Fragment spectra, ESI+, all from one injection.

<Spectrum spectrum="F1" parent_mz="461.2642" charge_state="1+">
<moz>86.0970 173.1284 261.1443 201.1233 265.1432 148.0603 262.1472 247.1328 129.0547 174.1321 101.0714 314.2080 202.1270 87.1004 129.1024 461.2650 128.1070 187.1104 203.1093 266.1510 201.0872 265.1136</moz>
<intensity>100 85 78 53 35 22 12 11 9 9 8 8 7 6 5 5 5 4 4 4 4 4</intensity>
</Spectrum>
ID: Tentative formulas, best first: C25H37N2O6+ 0.36. Low-mass fragments fit 129.1024 C6H13N2O+, 129.0547 C6H9O3+, 101.0714 C4H9N2O+, 86.0970 C5H12N+. Possible markers: 86.0970 (leucine or isoleucine immonium). It comes off at 1.5 min.

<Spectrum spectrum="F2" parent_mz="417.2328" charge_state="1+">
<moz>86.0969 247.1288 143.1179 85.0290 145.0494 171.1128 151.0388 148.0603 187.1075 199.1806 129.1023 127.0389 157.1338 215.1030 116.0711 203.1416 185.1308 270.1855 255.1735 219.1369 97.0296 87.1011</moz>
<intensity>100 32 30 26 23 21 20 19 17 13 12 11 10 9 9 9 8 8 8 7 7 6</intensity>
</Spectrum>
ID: Ion C18H33N4O7+, likely [M+H]+ of C18H32N4O7; structure open. A better scan would help confirm this. (p = 0.82). It comes off at 1.6 min.
Peak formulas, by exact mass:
- 85.0290: C4H5O2+
- 86.0969: C5H12N+
- 116.0711: C5H10NO2+
- 127.0389: C6H7O3+
- 129.1023: C6H13N2O+
- 143.1179: C7H15N2O+
- 145.0494: C6H9O4+
- 148.0603: C5H10NO4+
- 151.0388: C8H7O3+
- 157.1338: C8H17N2O+
- 171.1128: C8H15N2O2+
- 187.1075: C8H15N2O3+
- 199.1806: C11H23N2O+
- 215.1030: C9H15N2O4+
- 247.1288: C10H19N2O5+

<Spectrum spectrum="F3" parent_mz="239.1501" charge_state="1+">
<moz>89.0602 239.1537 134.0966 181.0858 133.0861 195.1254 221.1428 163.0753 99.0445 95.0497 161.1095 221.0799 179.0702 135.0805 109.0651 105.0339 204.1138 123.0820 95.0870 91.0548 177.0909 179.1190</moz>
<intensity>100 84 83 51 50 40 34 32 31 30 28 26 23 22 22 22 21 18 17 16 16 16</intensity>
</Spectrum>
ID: Mass differences fit H2O + NH3 to 204.1138. Low-mass fragments fit 134.0966 C9H12N+, 133.0861 C6H13O3+, 89.0602 C4H9O2+. Possible markers: 133.0861 (polyethylene glycol unit), 89.0602 (polyethylene glycol unit). It comes off at 1.4 min.

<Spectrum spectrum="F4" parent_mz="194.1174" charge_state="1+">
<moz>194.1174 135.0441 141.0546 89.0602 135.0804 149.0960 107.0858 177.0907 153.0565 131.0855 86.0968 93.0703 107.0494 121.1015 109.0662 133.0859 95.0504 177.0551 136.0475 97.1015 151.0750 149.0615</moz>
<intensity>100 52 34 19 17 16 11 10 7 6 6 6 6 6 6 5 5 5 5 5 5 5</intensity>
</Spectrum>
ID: Ion C11H16NO2+, likely [M+H]+ of C11H15NO2; structure open. (p = 0.77). It comes off at 1.6 min.
Peak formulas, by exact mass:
- 86.0968: C5H12N+
- 93.0703: C7H9+
- 97.1015: C7H13+ (loss of C4H3NO2)
- 107.0494: C7H7O+ (loss of C4H9NO)
- 107.0858: C8H11+ (loss of C3H5NO2)
- 121.1015: C9H13+ (loss of C2H3NO2)
- 131.0855: C10H11+ (loss of CH5NO2)
- 135.0441: C8H7O2+ (loss of C3H9N)
- 135.0804: C9H11O+ (loss of C2H5NO)
- 149.0960: C10H13O+ (loss of CH3NO)
- 151.0750: C9H11O2+ (loss of C2H5N)
- 177.0907: C11H13O2+ (loss of NH3)
- 194.1174: precursor

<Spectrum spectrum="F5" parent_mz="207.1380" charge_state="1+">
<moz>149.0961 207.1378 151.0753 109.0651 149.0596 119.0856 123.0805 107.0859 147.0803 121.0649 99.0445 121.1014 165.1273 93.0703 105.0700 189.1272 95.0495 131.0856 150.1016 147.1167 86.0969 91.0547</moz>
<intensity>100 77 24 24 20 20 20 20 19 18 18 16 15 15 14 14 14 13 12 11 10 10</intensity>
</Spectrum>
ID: Mass differences fit H2O to 189.1272, C2H2O to 165.1273, C4H8 to 151.0753, C2H4O2 to 147.1167. Low-mass fragments fit 165.1273 C11H17O+, 149.0961 C10H13O+, 147.1167 C11H15+, 131.0856 C10H11+, 123.0805 C8H11O+, 121.1014 C9H13+, 121.0649 C8H9O+, 119.0856 C9H11+, 109.0651 C7H9O+, 107.0859 C8H11+, 105.0700 C8H9+, 99.0445 C5H7O2+, 95.0495 C6H7O+, 93.0703 C7H9+, 91.0547 C7H7+, 86.0969 C5H12N+. It comes off at 1.5 min.

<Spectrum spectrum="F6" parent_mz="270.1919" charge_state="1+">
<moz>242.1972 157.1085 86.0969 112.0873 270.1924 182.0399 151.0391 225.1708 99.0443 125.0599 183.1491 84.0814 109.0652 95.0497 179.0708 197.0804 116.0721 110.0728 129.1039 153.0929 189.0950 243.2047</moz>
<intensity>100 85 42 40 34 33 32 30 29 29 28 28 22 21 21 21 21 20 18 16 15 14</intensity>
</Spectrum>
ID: Mass differences fit CO to 242.1972, CH3NO to 225.1708. Low-mass fragments fit 157.1085 C6H13N4O+, 112.0873 C5H10N3+. It comes off at 1.6 min.

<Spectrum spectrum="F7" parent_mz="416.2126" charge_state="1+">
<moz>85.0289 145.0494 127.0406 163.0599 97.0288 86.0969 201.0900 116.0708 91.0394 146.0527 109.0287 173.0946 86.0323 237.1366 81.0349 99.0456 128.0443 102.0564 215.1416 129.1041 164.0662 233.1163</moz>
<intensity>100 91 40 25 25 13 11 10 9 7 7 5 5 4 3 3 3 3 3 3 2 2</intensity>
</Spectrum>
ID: [M+NH4]+ of C16H30O11; a weak lead is CCCCOC1OC(CO)C(OC2OC(CO)C(O)C(O)C2O)C(O)C1O or something close to it. (p = 0.52). It comes off at 1.4 min.
Peak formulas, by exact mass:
- 85.0289: C4H5O2+
- 91.0394: C3H7O3+
- 97.0288: C5H5O2+
- 109.0287: C6H5O2+
- 145.0494: C6H9O4+
- 163.0599: C6H11O5+
Possible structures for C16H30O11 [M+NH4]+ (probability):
- CCCCOC1OC(CO)C(OC2OC(CO)C(O)C(O)C2O)C(O)C1O, p=34%
- not listed, p=66%

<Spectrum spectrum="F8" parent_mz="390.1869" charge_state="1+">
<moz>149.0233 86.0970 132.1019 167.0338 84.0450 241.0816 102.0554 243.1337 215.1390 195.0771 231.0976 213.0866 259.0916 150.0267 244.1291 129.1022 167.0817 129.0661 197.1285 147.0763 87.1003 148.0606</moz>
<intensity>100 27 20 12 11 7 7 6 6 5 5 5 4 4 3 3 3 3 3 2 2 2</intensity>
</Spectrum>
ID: [M+H]+ of C16H27N3O8; a weak lead is Glu-Glu-Ile, CCC(C)C(NC(=O)C(CCC(=O)O)NC(=O)C(N)CCC(=O)O)C(=O)O or something close to it. Class: Polypeptides. (p = 0.51). It comes off at 1.4 min.
Peak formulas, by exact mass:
- 84.0450: C4H6NO+
- 86.0970: C5H12N+
- 102.0554: C4H8NO2+
- 132.1019: C6H14NO2+
- 149.0233: C8H5O3+
- 167.0338: C8H7O4+
- 195.0771: C9H11N2O3+
- 213.0866: C9H13N2O4+
- 215.1390: C10H19N2O3+
- 231.0976: C9H15N2O5+
- 241.0816: C10H13N2O5+
- 243.1337: C11H19N2O4+
Possible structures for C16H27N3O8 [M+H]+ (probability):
- Glu-Glu-Leu, CC(C)CC(NC(=O)C(CCC(=O)O)NC(=O)C(N)CCC(=O)O)C(=O)O, p=30%
- Glu-Glu-Ile, CCC(C)C(NC(=O)C(CCC(=O)O)NC(=O)C(N)CCC(=O)O)C(=O)O, p=13%
- not listed, p=57%

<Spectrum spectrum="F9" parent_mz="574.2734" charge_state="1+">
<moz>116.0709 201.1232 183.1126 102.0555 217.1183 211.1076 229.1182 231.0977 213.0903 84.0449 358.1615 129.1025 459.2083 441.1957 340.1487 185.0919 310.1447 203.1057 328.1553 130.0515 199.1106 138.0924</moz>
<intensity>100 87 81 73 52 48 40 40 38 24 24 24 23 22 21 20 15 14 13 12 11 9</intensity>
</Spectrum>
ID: Tentative formulas, best first: C27H41N3NaO9+ 0.14; C33H40N3O4S+ 0.11. Low-mass fragments fit 129.1025 C6H13N2O+, 116.0709 C5H10NO2+, 102.0555 C4H8NO2+, 84.0449 C4H6NO+. Possible markers: 84.0449 (glutamate or glutamine fragment). It comes off at 1.3 min.

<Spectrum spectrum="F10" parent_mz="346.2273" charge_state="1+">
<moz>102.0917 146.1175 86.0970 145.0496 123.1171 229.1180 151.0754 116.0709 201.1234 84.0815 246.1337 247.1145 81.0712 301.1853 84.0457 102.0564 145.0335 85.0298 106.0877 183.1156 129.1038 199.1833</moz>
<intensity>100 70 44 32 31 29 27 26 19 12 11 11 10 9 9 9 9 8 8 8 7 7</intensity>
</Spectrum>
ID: Low-mass fragments fit 146.1175 C7H16NO2+, 123.1171 C9H15+, 116.0709 C5H10NO2+, 102.0917 C5H12NO+, 86.0970 C5H12N+, 84.0815 C5H10N+. Possible markers: 86.0970 (leucine or isoleucine immonium). It comes off at 1.5 min.

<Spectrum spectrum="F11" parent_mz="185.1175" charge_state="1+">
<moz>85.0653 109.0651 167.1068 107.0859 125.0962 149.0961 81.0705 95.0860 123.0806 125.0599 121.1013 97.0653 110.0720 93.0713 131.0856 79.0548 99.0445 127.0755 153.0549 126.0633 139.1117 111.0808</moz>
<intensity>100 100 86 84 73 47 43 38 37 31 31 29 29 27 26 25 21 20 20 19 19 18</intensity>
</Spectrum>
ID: Mass differences fit H2O to 167.1068, 2 H2O to 149.0961, C2H4O2 to 125.0962, CH2O2 + H2O to 121.1013. Low-mass fragments fit 139.1117 C9H15O+, 127.0755 C7H11O2+, 125.0962 C8H13O+, 125.0599 C7H9O2+, 123.0806 C8H11O+, 121.1013 C9H13+, 111.0808 C7H11O+, 109.0651 C7H9O+, 107.0859 C8H11+, 99.0445 C5H7O2+, 97.0653 C6H9O+, 95.0860 C7H11+, 85.0653 C5H9O+, 81.0705 C6H9+, 79.0548 C6H7+. It comes off at 1.5 min.

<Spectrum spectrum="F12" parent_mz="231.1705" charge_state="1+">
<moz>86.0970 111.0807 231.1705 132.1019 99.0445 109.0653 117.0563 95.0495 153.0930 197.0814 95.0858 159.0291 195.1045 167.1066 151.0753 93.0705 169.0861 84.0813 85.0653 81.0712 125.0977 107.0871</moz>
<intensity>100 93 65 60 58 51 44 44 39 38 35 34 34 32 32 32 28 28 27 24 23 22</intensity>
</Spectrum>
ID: Ion formula probably C11H23N2O3+. It comes off at 1.5 min.

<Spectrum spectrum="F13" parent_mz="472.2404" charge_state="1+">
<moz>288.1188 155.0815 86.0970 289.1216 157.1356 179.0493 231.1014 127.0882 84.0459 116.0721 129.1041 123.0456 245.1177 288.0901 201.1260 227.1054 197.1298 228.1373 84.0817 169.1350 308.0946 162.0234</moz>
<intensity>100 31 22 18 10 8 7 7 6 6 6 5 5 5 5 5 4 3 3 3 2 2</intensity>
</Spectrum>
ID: Ion C20H34N5O8+, likely [M+H]+ of C20H33N5O8; structure open. A better scan would help confirm this. (p = 0.85). It comes off at 1.4 min.
Peak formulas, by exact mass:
- 86.0970: C5H12N+
- 155.0815: C7H11N2O2+
- 179.0493: C13H7O+
- 231.1014: C14H15O3+
- 245.1177: C15H17O3+
- 288.1188: C11H18N3O6+

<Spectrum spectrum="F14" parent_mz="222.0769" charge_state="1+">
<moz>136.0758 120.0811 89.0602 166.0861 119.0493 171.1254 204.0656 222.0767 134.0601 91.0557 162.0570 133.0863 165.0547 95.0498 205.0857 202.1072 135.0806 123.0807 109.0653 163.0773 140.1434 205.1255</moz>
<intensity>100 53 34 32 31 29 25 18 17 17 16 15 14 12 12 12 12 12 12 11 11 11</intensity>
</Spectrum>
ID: Tentative formulas, best first: C11H12NO4+ 0.67. The first would be C11H11NO4 as [M+H]+. If C11H12NO4+: assigned ions: 204.0656 C11H10NO3+, 166.0861 C9H12NO2+, 165.0547 C9H9O3+, 136.0758 C8H10NO+, 135.0806 C9H11O+, 134.0601 C8H8NO+, 123.0807 C8H11O+, 120.0811 C8H10N+, 119.0493 C8H7O+, 109.0653 C7H9O+, 95.0498 C6H7O+. Mass differences fit H2O to 204.0656, C2H4O2 to 162.0570, C3H2O3 to 136.0758. It comes off at 1.3 min.

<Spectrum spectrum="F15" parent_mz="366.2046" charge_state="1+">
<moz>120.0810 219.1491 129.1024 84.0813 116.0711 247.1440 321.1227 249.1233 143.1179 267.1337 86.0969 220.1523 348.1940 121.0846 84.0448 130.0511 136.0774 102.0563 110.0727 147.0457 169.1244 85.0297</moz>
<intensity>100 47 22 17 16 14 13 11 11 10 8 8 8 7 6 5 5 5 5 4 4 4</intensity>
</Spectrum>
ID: Low-mass fragments fit 143.1179 C7H15N2O+, 129.1024 C6H13N2O+, 120.0810 C8H10N+, 116.0711 C5H10NO2+, 86.0969 C5H12N+, 84.0813 C5H10N+, 84.0448 C4H6NO+. Possible markers: 120.0810 (phenylalanine immonium), 84.0813 (lysine or pipecolate immonium). It comes off at 1.6 min.

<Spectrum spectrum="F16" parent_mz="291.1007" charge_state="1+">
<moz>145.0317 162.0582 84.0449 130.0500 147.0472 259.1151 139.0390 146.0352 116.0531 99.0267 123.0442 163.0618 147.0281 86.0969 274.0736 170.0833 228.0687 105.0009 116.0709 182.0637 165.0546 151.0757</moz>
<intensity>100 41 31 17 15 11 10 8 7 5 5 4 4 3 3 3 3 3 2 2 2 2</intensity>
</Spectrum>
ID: [M+H]+ of C11H18N2O5S; best candidate, uncertain: CC=CSCC(NC(=O)CCC(N)C(=O)O)C(=O)O. Class: Carboxylic acids and derivatives. (p = 0.62). It comes off at 1.4 min.
Peak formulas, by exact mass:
- 84.0449: C4H6NO+
- 99.0267: C5H7S+
- 116.0531: C5H10NS+
- 123.0442: C7H7O2+
- 130.0500: C5H8NO3+
- 139.0390: C7H7O3+
- 145.0317: C6H9O2S+
- 147.0472: C6H11O2S+
- 162.0582: C6H12NO2S+
Possible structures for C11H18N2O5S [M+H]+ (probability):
- CC=CSCC(NC(=O)CCC(N)C(=O)O)C(=O)O, p=62%
- not listed, p=38%

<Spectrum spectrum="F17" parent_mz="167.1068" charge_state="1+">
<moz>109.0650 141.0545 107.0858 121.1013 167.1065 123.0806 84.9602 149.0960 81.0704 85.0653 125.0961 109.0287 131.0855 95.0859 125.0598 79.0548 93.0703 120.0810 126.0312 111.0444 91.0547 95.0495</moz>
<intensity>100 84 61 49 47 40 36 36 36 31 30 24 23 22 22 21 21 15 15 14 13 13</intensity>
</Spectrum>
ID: Mass differences fit H2O to 149.0960, C2H2O to 125.0961, CH2O2 to 121.1013, C2H4O2 to 107.0858. Low-mass fragments fit 149.0960 C10H13O+, 125.0961 C8H13O+, 125.0598 C7H9O2+, 123.0806 C8H11O+, 121.1013 C9H13+, 120.0810 C8H10N+, 111.0444 C6H7O2+, 109.0650 C7H9O+, 109.0287 C6H5O2+, 107.0858 C8H11+, 95.0859 C7H11+, 95.0495 C6H7O+, 93.0703 C7H9+, 91.0547 C7H7+, 85.0653 C5H9O+, 81.0704 C6H9+, 79.0548 C6H7+. Possible markers: 120.0810 (phenylalanine immonium). It comes off at 1.5 min.

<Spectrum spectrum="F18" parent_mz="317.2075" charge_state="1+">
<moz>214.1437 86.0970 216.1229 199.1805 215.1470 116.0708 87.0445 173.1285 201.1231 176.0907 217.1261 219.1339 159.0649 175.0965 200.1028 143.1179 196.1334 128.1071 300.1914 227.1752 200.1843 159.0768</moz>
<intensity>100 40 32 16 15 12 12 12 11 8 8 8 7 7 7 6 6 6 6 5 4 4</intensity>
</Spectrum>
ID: Ion formula probably C15H29N2O5+. A better scan would help confirm this. (p = 0.76). It comes off at 1.4 min.
Peak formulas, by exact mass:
- 86.0970: C5H12N+
- 87.0445: C4H7O2+
- 116.0708: C5H10NO2+
- 128.1071: C7H14NO+
- 143.1179: C7H15N2O+
- 159.0649: C7H11O4+
- 159.0768: C6H11N2O3+
- 173.1285: C8H17N2O2+
- 175.0965: C8H15O4+
- 196.1334: C11H18NO2+
- 199.1805: C11H23N2O+
- 201.1231: C9H17N2O3+
- 214.1437: C11H20NO3+
- 216.1229: C10H18NO4+
- 219.1339: C9H19N2O4+ (loss of C6H10O)
- 227.1752: C12H23N2O2+ (loss of C3H6O3)

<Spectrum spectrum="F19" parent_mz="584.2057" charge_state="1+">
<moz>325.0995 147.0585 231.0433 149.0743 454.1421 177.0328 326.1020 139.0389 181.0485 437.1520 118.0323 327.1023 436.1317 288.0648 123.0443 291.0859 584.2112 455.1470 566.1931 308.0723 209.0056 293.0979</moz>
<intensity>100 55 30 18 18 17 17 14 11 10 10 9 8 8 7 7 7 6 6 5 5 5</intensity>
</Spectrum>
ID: Ion C21H38N5O10S2+, likely [M+H]+ of C21H37N5O10S2; structure open. Class: Carboxylic acids and derivatives. (p = 0.90). It comes off at 1.5 min.
Peak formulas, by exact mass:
- 118.0323: C4H8NOS+
- 123.0443: C7H7O2+
- 139.0389: C7H7O3+
- 147.0585: C5H11N2OS+
- 149.0743: C5H13N2OS+
- 181.0485: C7H7N3O3+•
- 231.0433: C8H11N2O4S+
- 454.1421: C15H28N5O7S2+
- 566.1931: C21H36N5O9S2+ (loss of H2O)
- 584.2112: precursor
Possible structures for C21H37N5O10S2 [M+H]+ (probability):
- CC(C)(CO)C(O)C(=O)NCCC(=O)NCCSSCC(NC(=O)CCC(N)C(=O)O)C(=O)NCC(=O)O (in silico), p=20%
- not listed, p=80%

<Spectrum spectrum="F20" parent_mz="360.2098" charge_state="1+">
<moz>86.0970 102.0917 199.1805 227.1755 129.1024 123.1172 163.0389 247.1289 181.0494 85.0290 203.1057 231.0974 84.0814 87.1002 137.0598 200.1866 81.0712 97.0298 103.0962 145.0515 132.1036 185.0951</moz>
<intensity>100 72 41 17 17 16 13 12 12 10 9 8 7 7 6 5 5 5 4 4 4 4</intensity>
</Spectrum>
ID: Tentative formulas, best first: C20H30N3OS+ 0.15. Low-mass fragments fit 129.1024 C6H13N2O+, 123.1172 C9H15+, 102.0917 C5H12NO+, 86.0970 C5H12N+, 85.0290 C4H5O2+, 84.0814 C5H10N+. Possible markers: 86.0970 (leucine or isoleucine immonium). It comes off at 1.4 min.

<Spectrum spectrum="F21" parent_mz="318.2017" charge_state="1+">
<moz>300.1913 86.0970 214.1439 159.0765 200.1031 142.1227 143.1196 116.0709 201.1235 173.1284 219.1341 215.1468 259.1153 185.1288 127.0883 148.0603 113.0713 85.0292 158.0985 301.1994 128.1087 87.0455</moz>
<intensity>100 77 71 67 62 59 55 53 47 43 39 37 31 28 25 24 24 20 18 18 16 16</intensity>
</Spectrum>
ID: Ion formula probably C14H28N3O5+. (p = 0.61). It comes off at 1.3 min.
Peak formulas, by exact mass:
- 85.0292: C4H5O2+
- 86.0970: C5H12N+
- 113.0713: C5H9N2O+
- 116.0709: C5H10NO2+
- 142.1227: C8H16NO+
- 148.0603: C5H10NO4+
- 159.0765: C6H11N2O3+
- 173.1284: C8H17N2O2+
- 185.1288: C9H17N2O2+
- 200.1031: C8H14N3O3+
- 201.1235: C9H17N2O3+
- 214.1439: C11H20NO3+
- 219.1341: C9H19N2O4+ (loss of C5H9NO)
- 300.1913: C14H26N3O4+ (loss of H2O)
Possible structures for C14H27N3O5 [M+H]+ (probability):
- Ser-Ile-Val, CCC(C)C(NC(=O)C(N)CO)C(=O)NC(C(=O)O)C(C)C, p=14%
- Ser-Leu-Val, CC(C)CC(NC(=O)C(N)CO)C(=O)NC(C(=O)O)C(C)C, p=11%
- Leu-Ser-Val, CC(C)CC(N)C(=O)NC(CO)C(=O)NC(C(=O)O)C(C)C, p=3%
- not listed, p=72%

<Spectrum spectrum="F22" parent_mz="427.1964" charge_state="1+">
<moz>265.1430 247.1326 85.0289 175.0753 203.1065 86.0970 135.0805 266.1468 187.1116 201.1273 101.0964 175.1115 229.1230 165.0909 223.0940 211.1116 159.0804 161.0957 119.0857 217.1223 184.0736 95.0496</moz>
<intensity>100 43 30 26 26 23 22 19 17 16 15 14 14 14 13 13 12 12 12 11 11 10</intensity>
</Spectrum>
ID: Mass differences fit C6H10O5 to 265.1430, C6H12O6 to 247.1326. Low-mass fragments fit 135.0805 C9H11O+, 119.0857 C9H11+, 101.0964 C6H13O+, 95.0496 C6H7O+, 86.0970 C5H12N+, 85.0289 C4H5O2+. It comes off at 1.6 min.

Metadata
Listed for the study as a whole: Homo sapiens, environmental samples
MS platform: Orbitrap (Q-Exactive)
Study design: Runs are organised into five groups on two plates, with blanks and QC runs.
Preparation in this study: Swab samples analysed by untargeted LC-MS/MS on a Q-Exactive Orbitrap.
Material: swab
